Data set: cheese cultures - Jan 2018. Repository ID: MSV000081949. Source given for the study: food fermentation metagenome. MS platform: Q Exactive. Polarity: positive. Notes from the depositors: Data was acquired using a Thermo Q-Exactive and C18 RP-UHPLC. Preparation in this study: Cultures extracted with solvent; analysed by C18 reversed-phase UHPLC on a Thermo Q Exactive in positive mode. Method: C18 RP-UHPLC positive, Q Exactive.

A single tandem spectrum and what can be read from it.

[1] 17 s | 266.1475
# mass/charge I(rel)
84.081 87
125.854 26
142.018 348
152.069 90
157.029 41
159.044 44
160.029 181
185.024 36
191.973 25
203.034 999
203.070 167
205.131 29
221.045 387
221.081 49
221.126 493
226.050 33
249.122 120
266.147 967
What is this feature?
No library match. No formula scored well. Precursor loses NH3 to 249.122, CH3NO to 221.126.
